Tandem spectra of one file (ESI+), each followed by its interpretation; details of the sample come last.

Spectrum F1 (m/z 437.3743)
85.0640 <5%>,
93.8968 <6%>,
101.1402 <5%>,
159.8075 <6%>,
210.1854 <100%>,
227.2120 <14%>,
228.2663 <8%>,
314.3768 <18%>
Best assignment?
Ion formula probably C26H49N2O3+. RT = 288 s.
Peak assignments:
85.0640 C5H9O+
210.1854 C13H24NO+
227.2120 C13H27N2O+

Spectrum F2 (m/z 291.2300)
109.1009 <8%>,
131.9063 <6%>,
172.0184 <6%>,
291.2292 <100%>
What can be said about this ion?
The ion is C17H32NaO2+. This ion alone may not settle the call. RT = 322 s

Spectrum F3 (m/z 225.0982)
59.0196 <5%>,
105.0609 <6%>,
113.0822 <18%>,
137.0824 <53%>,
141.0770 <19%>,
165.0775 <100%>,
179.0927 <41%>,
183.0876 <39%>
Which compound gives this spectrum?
C9H13N4O3+; most likely C9H12N4O3 as [M+H]+. No structure assigned. RT = 603 s.
Peak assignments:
113.0822 C4H9N4+ (C5H4O3 lost)
137.0824 C6H9N4+ (C3H4O3 lost)
141.0770 C5H9N4O+ (C4H4O2 lost)
165.0775 C7H9N4O+ (C2H4O2 lost)
179.0927 C8H11N4O+ (CH2O2 lost)
183.0876 C7H11N4O2+ (C2H2O lost)

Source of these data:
Organism or sample type: Homo sapiens
Mass spectrometer: Q Exactive
Sample metadata: clinical group: osteoarthritis; material: plasma
Project: 05122022 Osteoarthritis plasma
Repository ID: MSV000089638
